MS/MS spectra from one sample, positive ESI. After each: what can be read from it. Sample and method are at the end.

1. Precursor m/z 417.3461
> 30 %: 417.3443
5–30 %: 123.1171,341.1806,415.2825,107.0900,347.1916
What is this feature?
Ion formula C26H45N2O2+; adduct and structure open. A better scan would help confirm this. RT = 444 s

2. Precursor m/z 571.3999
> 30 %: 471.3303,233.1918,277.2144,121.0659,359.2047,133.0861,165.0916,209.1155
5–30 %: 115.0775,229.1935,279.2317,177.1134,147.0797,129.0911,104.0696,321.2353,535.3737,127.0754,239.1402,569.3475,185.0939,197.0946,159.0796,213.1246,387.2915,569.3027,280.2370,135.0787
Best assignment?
Tentative composition C35H55O6+. This ion alone may not settle the call. RT = 390 s

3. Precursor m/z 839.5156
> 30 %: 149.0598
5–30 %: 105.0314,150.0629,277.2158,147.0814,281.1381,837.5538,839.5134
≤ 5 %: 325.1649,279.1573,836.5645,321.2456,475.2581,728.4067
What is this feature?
Tentative composition C45H75O14+. RT = 459 s.
Peak assignments: 839.5134 = C45H75O14+ (precursor); 325.1649 = C17H25O6+; 281.1381 = C15H21O5+; 279.1573 = C16H23O4+; 277.2158 = C18H29O2+; 149.0598 = C9H9O2+; 147.0814 = C10H11O+
Chance of each structure for C45H74O14 [M+H]+: CCCCCCCCc1ccc(OCCOCCOCCOCCOCCOCCOCCOCCOCCOCCOCCOCCOC(=O)c2ccccc2)cc1 14%; CCCCCCCCc1ccc(OCCOCCOCCOCCOCCOCCOCCOCCOCCOCCOCCOCCOc2ccc(C=O)cc2)cc1 3%; none of these 83%

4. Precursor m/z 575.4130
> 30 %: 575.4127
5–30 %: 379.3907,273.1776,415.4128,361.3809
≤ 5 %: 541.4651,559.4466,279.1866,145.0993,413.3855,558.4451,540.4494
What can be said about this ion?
Ion C29H60NaO9+, likely [M+Na]+ of C29H60O9; structure open. This ion alone may not settle the call. RT = 430 s.
Peak assignments: 575.4127 = C29H60NaO9+ (precursor); 415.4128 = C26H55O3+; 379.3907 = C26H51O+

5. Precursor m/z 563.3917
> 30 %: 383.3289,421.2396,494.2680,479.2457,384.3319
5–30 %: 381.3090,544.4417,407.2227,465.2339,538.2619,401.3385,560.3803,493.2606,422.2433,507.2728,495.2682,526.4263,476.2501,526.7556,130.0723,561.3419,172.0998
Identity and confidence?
Neutral losses: C6H10O5 to 401.3385, C6H12O6 to 383.3289. No confident formula. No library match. RT = 415 s

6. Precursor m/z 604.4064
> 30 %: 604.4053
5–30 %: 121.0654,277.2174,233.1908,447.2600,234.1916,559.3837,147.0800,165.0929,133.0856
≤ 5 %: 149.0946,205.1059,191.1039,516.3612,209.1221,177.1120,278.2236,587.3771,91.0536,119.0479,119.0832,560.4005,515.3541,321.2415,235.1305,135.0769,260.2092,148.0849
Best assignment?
Ion C31H58NO10+, likely [M+NH4]+ of C31H54O10; structure open. RT = 391 s.
Peak assignments: 604.4053 = C31H58NO10+ (precursor); 587.3771 = C31H55O10+; 559.3837 = C30H55O9+; 515.3541 = C28H51O8+; 447.2600 = C22H39O9+; 321.2415 = C20H33O3+; 277.2174 = C18H29O2+; 233.1908 = C16H25O+; 205.1059 = C9H17O5+; 177.1120 = C8H17O4+; 147.0800 = C10H11O+; 133.0856 = C6H13O3+; 121.0654 = C8H9O+; 91.0536 = C7H7+
Chance of each structure for C31H54O10 [M+NH4]+: CCCCCCCCc1ccc(OCCOCCOCCOCCOCCOCCOCCOCCC(=O)O)cc1 7%; CC(C)(C)CC(C)(C)c1ccc(OCCOCCOCCOCCOCCOCCOCCOCCC(=O)O)cc1 (in silico) 3%; none of these 90%

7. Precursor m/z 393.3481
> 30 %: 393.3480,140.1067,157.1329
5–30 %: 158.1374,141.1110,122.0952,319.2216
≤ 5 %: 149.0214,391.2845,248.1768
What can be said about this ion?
Formula candidates: C24H45N2O2+ (46% of fragment height). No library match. RT = 389 s

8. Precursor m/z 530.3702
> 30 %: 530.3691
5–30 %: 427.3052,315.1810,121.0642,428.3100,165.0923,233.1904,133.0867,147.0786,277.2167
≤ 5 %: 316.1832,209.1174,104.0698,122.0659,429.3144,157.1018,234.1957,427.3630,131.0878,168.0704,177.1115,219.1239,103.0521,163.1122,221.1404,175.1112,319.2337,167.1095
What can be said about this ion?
Fragments with one fitting formula: 163.1122 C11H15O+, 157.1018 C12H13+, 133.0867 C6H13O3+, 104.0698 C4H10NO2+. No confident formula. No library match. RT = 395 s

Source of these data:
Species: Cyanobacteria
Instrument: maXis
Project: Cyanobacteria Plate 32 33 34
Keywords: cyanobacterial extracts
Accession: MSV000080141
